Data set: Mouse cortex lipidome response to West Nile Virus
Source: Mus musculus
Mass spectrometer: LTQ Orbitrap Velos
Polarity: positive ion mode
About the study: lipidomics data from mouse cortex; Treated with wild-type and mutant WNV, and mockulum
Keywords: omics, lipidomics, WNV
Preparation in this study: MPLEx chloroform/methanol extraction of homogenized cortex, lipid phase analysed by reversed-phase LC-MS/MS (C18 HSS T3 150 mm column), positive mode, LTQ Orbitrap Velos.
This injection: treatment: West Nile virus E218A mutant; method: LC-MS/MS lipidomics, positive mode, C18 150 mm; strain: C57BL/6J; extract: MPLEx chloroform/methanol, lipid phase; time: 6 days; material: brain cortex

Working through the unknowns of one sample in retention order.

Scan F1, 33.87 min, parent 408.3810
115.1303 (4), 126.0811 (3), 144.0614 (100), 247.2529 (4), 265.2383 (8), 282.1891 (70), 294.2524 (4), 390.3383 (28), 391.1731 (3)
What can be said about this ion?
Ion formula C26H50NO2+; adduct and structure open. This scan alone may not settle the call. Much of the strong signal is not assigned to this ion.

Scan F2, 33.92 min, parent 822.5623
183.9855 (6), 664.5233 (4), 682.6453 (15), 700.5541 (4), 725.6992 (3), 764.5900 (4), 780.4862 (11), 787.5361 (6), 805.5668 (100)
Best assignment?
Tentative composition C46H81NO9P+. This scan alone may not settle the call.

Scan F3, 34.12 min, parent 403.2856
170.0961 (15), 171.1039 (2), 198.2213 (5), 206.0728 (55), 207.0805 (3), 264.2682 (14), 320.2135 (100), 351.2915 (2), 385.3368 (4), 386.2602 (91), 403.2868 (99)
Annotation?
Mass differences fit NH3 to 386.2602. Formula candidates: C25H40ClN2+ (score 0.55, explains 96%). The first would be C25H39ClN2 as [M+H]+. Under C25H40ClN2+: main product ions: 386.2602 C25H37ClN+, 320.2135 C20H31ClN+, 264.2682 C18H34N+, 206.0728 C12H13ClN+, 198.2213 C13H28N+, 170.0961 C12H12N+.

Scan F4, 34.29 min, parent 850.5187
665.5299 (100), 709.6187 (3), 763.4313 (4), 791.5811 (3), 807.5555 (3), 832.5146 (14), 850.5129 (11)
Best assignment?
Likely the lipid PS 40:7;O (C46H76NO11P, [M+H]+). This scan alone may not settle the call. Confidence 0.86.

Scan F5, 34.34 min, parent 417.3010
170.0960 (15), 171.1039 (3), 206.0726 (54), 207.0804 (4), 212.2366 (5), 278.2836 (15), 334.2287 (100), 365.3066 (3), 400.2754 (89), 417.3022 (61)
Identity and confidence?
Mass differences fit NH3 to 400.2754. Small ions: 170.0960 C12H12N+. Formula candidates: C26H42ClN2+ (score 0.47, explains 95%).

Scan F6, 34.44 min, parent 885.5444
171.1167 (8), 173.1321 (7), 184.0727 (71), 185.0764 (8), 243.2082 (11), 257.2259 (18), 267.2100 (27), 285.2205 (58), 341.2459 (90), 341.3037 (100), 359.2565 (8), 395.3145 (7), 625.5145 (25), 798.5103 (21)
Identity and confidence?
Small ions: 173.1321 C13H17+, 171.1167 C13H15+.

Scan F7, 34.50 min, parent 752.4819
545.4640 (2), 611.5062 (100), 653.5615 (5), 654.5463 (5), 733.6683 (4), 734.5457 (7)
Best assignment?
Ion formula C41H71NO9P+; adduct and structure open. This scan alone may not settle the call.

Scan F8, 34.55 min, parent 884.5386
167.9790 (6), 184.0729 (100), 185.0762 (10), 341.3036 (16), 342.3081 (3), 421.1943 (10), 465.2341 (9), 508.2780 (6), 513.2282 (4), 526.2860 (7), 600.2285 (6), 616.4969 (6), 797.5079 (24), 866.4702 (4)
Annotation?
Tentative composition C50H79NO10P+. This scan alone may not settle the call. Confidence 0.70.
Annotated peaks: 184.0729 C5H15NO4P+; 341.3036 C21H41O3+; 421.1943 C33H25+; 797.5079 C47H74O8P+ (loss of C3H5NO2)

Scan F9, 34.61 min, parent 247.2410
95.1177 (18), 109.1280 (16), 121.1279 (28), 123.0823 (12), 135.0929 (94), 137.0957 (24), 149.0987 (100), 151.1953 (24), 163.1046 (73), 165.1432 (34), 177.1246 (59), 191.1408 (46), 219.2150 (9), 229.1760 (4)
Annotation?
Ion formula C18H31+; adduct and structure open. This scan alone may not settle the call. Much of the strong signal is not assigned to this ion.

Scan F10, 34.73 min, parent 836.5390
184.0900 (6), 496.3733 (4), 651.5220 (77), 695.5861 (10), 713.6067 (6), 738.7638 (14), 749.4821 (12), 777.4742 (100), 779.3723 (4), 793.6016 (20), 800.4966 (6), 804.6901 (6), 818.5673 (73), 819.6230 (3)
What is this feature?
Ion formula C46H79NO10P+; adduct and structure open. This scan alone may not settle the call.

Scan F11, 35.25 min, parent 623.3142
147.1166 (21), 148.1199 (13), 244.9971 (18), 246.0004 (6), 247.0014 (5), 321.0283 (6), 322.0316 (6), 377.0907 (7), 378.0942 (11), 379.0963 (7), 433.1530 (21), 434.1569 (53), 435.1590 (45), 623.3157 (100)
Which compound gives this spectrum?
Tentative composition C33H51O7P2+. What was isolated is the M+2 isotope of that ion.

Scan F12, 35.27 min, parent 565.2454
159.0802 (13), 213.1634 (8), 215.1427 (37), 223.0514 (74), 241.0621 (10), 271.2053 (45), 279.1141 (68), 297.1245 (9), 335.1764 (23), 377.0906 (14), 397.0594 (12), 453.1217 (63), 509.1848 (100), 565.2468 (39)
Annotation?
Tentative composition C29H43O7P2+. Confidence 0.58.
Annotated peaks: 159.0802 C11H11O+; 213.1634 C16H21+; 215.1427 C15H19O+; 223.0514 C11H12O3P+; 241.0621 C11H14O4P+; 271.2053 C19H27O+; 279.1141 C15H20O3P+; 297.1245 C15H22O4P+; 335.1764 C19H28O3P+; 377.0906 C15H23O7P2+; 397.0594 C17H19O7P2+; 453.1217 C21H27O7P2+; 509.1848 C25H35O7P2+ (loss of C4H8); 565.2468 C29H43O7P2+ (precursor)

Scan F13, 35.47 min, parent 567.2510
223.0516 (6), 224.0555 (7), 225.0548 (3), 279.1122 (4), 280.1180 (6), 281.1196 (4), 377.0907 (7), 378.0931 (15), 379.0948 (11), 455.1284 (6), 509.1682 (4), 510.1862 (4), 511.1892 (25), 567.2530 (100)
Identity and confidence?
Mass differences fit C4H8 to 511.1892.

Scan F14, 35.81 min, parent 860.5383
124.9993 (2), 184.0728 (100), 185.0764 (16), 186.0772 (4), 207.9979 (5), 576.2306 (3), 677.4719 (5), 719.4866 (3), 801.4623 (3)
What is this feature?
Tentative composition C48H79NO10P+. Another ion of the same compound would help confirm this. Confidence 0.80.
Annotated peaks: 184.0728 C5H15NO4P+; 677.4719 C36H70O9P+

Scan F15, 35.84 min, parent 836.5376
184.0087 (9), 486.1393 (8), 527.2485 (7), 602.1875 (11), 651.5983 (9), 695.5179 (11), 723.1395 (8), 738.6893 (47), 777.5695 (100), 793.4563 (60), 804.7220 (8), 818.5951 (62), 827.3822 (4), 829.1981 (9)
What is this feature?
Ion formula C46H79NO10P+; adduct and structure open. This scan alone may not settle the call.

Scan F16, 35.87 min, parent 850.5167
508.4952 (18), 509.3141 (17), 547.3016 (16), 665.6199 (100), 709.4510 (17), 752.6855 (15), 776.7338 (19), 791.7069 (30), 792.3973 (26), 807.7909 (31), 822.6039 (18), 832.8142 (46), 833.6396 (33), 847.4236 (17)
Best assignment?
Ion formula C46H77NO11P+; adduct and structure open. This scan alone may not settle the call.

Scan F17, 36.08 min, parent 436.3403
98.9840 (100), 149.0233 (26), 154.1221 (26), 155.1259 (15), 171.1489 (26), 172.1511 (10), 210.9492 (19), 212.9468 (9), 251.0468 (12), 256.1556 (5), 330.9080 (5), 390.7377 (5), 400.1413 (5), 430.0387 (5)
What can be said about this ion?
Tentative composition C26H46NO4+. This scan alone may not settle the call. Much of the strong signal is not assigned to this ion.

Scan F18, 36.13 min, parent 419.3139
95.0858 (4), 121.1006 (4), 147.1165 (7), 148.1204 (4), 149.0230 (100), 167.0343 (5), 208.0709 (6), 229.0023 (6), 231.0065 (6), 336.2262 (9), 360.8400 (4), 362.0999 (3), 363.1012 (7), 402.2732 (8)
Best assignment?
Likely formula C26H42O4 ([M+H]+, ion C26H43O4+). Likely class: Benzene and substituted derivatives. Confidence 0.81.
Ranked candidates for C26H42O4 [M+H]+: Diisononyl phthalate, CC(C)CCCCCCOC(=O)c1ccccc1C(=O)OCCCCCCC(C)C 9%; Octyl decyl phthalate, CCCCCCCCCCOC(=O)c1ccccc1C(=O)OCCCCCCCC 6%; Dinonyl phthalate, CCCCCCCCCOC(=O)c1ccccc1C(=O)OCCCCCCCCC 5%; 1-O-heptyl 2-O-(9-methyldecyl) benzene-1,2-dicarboxylate, CCCCCCCOC(=O)c1ccccc1C(=O)OCCCCCCCCC(C)C 3%; 2-O-dodecyl 1-O-hexyl benzene-1,2-dicarboxylate, CCCCCCCCCCCCOC(=O)c1ccccc1C(=O)OCCCCCC 3%; not listed 74%
Annotated peaks: 147.1165 C11H15+; 149.0230 C8H5O3+; 167.0343 C8H7O4+

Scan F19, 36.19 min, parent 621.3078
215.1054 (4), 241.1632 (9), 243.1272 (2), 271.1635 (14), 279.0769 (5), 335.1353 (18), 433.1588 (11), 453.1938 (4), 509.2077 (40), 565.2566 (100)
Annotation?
Ion formula C33H51O7P2+; adduct and structure open. This scan alone may not settle the call. Much of the strong signal is not assigned to this ion.

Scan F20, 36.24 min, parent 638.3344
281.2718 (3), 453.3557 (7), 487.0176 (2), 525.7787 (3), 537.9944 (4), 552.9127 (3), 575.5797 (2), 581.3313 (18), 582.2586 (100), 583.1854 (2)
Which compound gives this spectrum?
Tentative composition C33H54NO7P2+. Another ion of the same compound would help confirm this. Much of the strong signal is not assigned to this ion.

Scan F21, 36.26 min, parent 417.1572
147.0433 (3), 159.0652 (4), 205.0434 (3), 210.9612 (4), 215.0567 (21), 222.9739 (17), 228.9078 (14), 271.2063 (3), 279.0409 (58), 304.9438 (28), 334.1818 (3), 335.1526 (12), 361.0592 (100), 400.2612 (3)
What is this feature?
Tentative composition C19H31O6P2+. This scan alone may not settle the call. Much of the strong signal is not assigned to this ion.

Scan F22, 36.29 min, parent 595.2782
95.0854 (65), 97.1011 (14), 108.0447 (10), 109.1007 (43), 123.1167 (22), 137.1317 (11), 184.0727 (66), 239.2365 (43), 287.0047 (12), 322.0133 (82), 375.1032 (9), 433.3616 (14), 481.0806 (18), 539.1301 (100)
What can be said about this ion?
Small ions: 137.1317 C10H17+, 123.1167 C9H15+, 109.1007 C8H13+, 108.0447 C6H6NO+, 97.1011 C7H13+, 95.0854 C7H11+.

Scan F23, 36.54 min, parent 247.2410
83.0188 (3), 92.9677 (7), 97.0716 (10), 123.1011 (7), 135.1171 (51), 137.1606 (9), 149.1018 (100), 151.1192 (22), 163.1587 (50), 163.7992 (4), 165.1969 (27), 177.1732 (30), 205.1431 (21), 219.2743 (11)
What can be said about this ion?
Ion formula C18H31+; adduct and structure open. This scan alone may not settle the call. Much of the strong signal is not assigned to this ion.

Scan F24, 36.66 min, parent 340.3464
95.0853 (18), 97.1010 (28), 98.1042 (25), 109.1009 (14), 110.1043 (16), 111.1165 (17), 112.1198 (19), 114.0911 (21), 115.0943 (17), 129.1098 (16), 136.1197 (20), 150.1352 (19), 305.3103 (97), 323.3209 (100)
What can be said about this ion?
Mass differences fit NH3 to 323.3209, H2O + NH3 to 305.3103. Small ions: 114.0911 C6H12NO+, 111.1165 C8H15+, 109.1009 C8H13+, 97.1010 C7H13+, 95.0853 C7H11+.

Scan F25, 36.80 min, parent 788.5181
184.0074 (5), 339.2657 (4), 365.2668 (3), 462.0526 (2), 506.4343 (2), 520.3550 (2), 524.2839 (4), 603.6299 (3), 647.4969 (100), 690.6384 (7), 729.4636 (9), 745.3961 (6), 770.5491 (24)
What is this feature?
Tentative composition C45H75NO8P+.

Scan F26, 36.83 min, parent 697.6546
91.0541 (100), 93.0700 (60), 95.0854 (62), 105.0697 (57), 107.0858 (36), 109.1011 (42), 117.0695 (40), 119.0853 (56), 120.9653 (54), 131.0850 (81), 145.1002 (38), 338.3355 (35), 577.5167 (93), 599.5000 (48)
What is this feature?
A weak lead: FA 22:1 amide, C22H43NO, [2M+Na]+. Another ion of the same compound would help confirm this. Confidence 0.59.
Annotated peaks: 91.0541 C7H7+; 93.0700 C7H9+; 95.0854 C7H11+; 105.0697 C8H9+; 107.0858 C8H11+; 109.1011 C8H13+; 117.0695 C9H9+; 119.0853 C9H11+; 131.0850 C10H11+; 145.1002 C11H13+

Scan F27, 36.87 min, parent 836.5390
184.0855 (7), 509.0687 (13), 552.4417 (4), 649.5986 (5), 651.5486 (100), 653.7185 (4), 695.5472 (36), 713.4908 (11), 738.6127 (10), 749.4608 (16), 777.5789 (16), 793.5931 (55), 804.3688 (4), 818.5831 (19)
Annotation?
Likely formula C46H78NO10P ([M+H]+, ion C46H79NO10P+). Likely class: Glycerophospholipids. This scan alone may not settle the call. Confidence 0.91.
Annotated peaks: 552.4417 C36H58NO3+; 713.4908 C43H70O6P+; 749.4608 C41H68NO9P+•

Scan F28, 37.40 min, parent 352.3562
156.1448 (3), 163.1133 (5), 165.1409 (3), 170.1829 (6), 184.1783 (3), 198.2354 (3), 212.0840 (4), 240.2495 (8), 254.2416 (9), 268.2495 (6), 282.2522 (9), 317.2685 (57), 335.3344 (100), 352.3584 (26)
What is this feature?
Tentative composition C23H46NO+. This scan alone may not settle the call.

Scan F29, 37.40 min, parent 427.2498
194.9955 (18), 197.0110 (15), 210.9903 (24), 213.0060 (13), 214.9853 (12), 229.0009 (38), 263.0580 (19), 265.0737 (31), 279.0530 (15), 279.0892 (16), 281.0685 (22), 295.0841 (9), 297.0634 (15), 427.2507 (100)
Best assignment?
Unknown.
